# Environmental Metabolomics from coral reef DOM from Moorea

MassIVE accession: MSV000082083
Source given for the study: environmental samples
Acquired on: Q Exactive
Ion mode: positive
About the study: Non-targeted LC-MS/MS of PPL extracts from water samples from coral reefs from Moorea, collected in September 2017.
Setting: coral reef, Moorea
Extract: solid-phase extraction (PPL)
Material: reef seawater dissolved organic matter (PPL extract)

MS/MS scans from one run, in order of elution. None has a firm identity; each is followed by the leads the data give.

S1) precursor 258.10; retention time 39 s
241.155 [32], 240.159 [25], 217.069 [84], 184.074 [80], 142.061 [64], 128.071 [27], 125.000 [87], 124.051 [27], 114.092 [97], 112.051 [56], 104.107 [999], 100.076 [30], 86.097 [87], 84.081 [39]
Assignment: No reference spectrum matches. No confident formula. Small ions: 142.061 C5H8N3O2+, 114.092 C6H12NO+, 112.051 C4H6N3O+, 104.107 C5H14NO+, 86.097 C5H12N+. Possible markers: 104.107 (choline).

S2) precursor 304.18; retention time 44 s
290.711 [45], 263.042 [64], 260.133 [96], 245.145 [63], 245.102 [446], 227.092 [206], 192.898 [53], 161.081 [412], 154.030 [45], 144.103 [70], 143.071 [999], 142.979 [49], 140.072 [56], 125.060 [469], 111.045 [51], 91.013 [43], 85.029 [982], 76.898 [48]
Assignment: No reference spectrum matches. No confident formula. Small ions: 125.060 C7H9O2+, 111.045 C6H7O2+, 85.029 C4H5O2+.

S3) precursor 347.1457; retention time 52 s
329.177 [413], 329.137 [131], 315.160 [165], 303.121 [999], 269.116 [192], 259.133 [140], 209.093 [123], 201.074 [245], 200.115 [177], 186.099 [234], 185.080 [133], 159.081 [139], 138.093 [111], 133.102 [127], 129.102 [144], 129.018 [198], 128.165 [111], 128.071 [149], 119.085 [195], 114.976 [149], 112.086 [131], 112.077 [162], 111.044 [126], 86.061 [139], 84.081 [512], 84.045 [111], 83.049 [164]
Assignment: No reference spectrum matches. No confident formula. Small ions: 133.102 C10H13+, 129.102 C6H13N2O+, 129.018 C5H5O4+, 119.085 C9H11+, 111.044 C6H7O2+, 84.081 C5H10N+, 84.045 C4H6NO+, 83.049 C5H7O+. Possible markers: 84.081 (lysine or pipecolate immonium).

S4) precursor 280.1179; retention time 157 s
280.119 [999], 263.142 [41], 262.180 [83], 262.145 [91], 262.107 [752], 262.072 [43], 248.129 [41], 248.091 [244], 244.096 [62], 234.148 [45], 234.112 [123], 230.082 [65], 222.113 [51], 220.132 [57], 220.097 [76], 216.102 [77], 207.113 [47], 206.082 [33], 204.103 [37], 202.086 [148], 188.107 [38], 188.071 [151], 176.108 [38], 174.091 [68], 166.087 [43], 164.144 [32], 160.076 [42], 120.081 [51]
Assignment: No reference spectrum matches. No confident formula. Small ions: 174.091 C11H12NO+, 166.087 C9H12NO2+, 120.081 C8H10N+.

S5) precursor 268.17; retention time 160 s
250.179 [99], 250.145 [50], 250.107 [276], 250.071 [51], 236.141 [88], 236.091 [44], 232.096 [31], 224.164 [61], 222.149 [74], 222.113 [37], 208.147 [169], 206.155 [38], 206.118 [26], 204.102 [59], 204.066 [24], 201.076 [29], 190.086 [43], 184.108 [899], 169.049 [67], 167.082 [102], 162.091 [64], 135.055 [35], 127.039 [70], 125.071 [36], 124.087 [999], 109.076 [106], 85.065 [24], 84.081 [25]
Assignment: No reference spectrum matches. No confident formula.

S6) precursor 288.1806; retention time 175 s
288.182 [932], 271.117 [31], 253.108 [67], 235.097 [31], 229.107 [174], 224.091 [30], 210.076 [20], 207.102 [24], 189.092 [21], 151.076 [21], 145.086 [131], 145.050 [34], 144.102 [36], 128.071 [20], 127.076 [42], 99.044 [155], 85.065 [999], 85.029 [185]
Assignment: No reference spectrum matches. No confident formula. Small ions: 145.086 C7H13O3+, 99.044 C5H7O2+, 85.065 C5H9O+, 85.029 C4H5O2+.

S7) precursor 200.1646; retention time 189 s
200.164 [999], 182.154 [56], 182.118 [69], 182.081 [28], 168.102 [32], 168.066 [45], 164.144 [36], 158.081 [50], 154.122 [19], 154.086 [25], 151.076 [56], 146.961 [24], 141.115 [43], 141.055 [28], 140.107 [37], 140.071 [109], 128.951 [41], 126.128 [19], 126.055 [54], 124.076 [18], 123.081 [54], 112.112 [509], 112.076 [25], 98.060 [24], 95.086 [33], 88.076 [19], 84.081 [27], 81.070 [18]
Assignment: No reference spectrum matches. No confident formula. Small ions: 140.107 C8H14NO+, 112.112 C7H14N+, 95.086 C7H11+, 84.081 C5H10N+.

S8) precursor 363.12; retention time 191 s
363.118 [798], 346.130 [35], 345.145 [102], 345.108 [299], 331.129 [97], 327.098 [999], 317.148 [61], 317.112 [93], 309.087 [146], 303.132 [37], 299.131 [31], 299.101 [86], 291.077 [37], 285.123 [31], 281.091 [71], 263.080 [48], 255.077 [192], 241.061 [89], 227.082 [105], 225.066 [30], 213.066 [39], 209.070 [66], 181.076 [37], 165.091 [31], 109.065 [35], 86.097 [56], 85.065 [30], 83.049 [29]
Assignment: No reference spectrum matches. No confident formula. Small ions: 86.097 C5H12N+.

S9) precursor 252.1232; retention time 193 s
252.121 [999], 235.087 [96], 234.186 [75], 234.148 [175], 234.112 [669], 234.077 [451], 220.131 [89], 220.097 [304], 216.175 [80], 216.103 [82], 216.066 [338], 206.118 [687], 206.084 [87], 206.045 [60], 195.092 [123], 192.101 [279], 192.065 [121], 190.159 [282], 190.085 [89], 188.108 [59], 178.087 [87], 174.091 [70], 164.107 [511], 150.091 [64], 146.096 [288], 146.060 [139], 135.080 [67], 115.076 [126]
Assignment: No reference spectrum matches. No confident formula. Small ions: 164.107 C10H14NO+, 150.091 C9H12NO+, 146.096 C10H12N+, 146.060 C9H8NO+, 135.080 C9H11O+, 115.076 C6H11O2+.

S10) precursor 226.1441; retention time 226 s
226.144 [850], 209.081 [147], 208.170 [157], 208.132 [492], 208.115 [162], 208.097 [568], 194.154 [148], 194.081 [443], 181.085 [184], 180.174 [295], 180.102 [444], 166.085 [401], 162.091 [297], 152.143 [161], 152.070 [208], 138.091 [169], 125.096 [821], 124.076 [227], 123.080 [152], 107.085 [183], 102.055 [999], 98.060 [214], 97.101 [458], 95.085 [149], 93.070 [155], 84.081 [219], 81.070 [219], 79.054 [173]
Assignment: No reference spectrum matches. No confident formula. Small ions: 152.143 C10H18N+, 138.091 C8H12NO+, 125.096 C8H13O+, 124.076 C7H10NO+, 123.080 C8H11O+, 107.085 C8H11+, 102.055 C4H8NO2+, 98.060 C5H8NO+, 97.101 C7H13+, 95.085 C7H11+, 93.070 C7H9+, 84.081 C5H10N+, 81.070 C6H9+, 79.054 C6H7+. Possible markers: 84.081 (lysine or pipecolate immonium).

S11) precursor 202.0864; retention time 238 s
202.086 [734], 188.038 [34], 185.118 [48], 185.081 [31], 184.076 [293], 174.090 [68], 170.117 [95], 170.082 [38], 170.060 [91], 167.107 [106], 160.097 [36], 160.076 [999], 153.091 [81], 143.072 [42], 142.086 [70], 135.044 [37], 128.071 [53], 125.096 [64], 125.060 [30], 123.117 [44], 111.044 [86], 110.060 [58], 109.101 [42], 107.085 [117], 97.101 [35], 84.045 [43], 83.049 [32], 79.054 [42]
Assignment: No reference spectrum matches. No confident formula. Small ions: 125.096 C8H13O+, 110.060 C6H8NO+, 107.085 C8H11+.

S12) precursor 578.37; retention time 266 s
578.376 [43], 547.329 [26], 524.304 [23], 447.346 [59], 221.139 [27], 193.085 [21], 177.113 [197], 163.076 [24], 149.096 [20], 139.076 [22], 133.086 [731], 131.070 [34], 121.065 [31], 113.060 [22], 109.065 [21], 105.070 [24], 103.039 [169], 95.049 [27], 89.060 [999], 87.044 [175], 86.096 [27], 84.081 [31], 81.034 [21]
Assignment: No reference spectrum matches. No confident formula. Small ions: 133.086 C6H13O3+, 103.039 C4H7O3+, 89.060 C4H9O2+, 87.044 C4H7O2+. Possible markers: 133.086 (polyethylene glycol unit), 89.060 (polyethylene glycol unit).

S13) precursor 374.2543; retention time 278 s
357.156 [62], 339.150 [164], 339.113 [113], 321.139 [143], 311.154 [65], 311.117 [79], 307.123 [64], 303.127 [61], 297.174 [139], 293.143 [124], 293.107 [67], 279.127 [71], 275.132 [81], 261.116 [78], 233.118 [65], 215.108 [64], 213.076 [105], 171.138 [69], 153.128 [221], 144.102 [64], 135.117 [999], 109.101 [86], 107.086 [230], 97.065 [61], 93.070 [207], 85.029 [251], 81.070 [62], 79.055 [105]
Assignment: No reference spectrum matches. No confident formula. Small ions: 171.138 C10H19O2+, 153.128 C10H17O+, 144.102 C7H14NO2+, 135.117 C10H15+, 109.101 C8H13+, 107.086 C8H11+, 97.065 C6H9O+, 93.070 C7H9+, 85.029 C4H5O2+, 81.070 C6H9+, 79.055 C6H7+.

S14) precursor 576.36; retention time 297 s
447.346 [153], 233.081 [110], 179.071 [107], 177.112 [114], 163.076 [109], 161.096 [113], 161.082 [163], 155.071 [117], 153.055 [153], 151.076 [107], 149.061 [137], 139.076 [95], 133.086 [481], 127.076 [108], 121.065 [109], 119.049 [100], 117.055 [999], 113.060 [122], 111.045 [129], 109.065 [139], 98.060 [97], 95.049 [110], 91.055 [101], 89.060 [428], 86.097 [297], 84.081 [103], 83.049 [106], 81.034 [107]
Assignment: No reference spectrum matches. No confident formula. Small ions: 161.096 C11H13O+, 161.082 C7H13O4+, 155.071 C8H11O3+, 153.055 C8H9O3+, 151.076 C9H11O2+, 139.076 C8H11O2+, 133.086 C6H13O3+, 127.076 C7H11O2+, 121.065 C8H9O+, 117.055 C5H9O3+, 113.060 C6H9O2+, 111.045 C6H7O2+, 109.065 C7H9O+, 98.060 C5H8NO+, 95.049 C6H7O+, 91.055 C7H7+, 89.060 C4H9O2+, 86.097 C5H12N+, 84.081 C5H10N+, 83.049 C5H7O+, 81.034 C5H5O+. Possible markers: 133.086 (polyethylene glycol unit), 89.060 (polyethylene glycol unit), 86.097 (leucine or isoleucine immonium).

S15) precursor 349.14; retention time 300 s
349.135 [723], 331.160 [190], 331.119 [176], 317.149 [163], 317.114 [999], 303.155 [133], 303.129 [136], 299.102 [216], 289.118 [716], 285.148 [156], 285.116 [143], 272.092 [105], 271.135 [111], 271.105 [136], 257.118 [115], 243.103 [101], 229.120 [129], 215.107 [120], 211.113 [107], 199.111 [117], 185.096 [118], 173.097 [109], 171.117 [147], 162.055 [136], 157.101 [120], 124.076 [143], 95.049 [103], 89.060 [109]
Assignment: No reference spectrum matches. No confident formula. Small ions: 171.117 C13H15+, 157.101 C12H13+, 124.076 C7H10NO+, 95.049 C6H7O+, 89.060 C4H9O2+.

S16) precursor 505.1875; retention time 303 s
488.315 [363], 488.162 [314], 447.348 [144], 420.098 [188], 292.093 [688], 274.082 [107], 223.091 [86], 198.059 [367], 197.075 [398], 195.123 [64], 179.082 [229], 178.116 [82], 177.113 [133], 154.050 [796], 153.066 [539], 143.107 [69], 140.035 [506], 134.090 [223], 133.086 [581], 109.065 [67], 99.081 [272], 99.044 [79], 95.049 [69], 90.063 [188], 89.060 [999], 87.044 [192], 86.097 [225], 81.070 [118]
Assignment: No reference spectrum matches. No confident formula. Small ions: 154.050 C7H8NO3+, 153.066 C7H9N2O2+, 143.107 C8H15O2+, 140.035 C6H6NO3+, 133.086 C6H13O3+, 109.065 C7H9O+, 99.081 C6H11O+, 99.044 C5H7O2+, 95.049 C6H7O+, 89.060 C4H9O2+, 87.044 C4H7O2+, 86.097 C5H12N+, 81.070 C6H9+. Possible markers: 133.086 (polyethylene glycol unit), 89.060 (polyethylene glycol unit), 86.097 (leucine or isoleucine immonium).

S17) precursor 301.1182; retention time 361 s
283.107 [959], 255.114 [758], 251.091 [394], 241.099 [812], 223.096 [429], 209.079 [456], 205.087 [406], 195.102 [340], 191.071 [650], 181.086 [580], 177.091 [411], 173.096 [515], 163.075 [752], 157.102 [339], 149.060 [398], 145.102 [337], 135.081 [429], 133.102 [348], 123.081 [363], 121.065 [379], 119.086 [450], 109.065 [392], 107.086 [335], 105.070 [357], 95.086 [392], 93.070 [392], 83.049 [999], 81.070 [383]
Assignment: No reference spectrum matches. No confident formula. Small ions: 157.102 C12H13+, 145.102 C11H13+, 135.081 C9H11O+, 133.102 C10H13+, 123.081 C8H11O+, 121.065 C8H9O+, 119.086 C9H11+, 109.065 C7H9O+, 107.086 C8H11+, 105.070 C8H9+, 95.086 C7H11+, 93.070 C7H9+, 83.049 C5H7O+, 81.070 C6H9+.

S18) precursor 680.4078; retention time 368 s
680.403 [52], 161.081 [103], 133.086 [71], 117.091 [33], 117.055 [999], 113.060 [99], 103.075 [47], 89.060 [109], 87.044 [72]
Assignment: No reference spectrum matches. No confident formula. Small ions: 161.081 C7H13O4+, 133.086 C6H13O3+, 117.055 C5H9O3+, 113.060 C6H9O2+, 89.060 C4H9O2+, 87.044 C4H7O2+.

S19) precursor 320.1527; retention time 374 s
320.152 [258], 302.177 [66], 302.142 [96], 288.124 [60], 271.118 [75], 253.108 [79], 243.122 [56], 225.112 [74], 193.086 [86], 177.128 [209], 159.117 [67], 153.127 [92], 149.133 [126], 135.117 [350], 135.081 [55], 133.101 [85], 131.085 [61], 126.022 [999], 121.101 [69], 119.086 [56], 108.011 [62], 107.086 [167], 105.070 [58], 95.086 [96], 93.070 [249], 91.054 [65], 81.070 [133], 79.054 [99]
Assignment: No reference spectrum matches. No confident formula. Small ions: 159.117 C12H15+, 153.127 C10H17O+, 149.133 C11H17+, 135.117 C10H15+, 133.101 C10H13+, 131.085 C10H11+, 121.101 C9H13+, 119.086 C9H11+, 107.086 C8H11+, 105.070 C8H9+, 95.086 C7H11+, 93.070 C7H9+, 91.054 C7H7+, 81.070 C6H9+, 79.054 C6H7+.
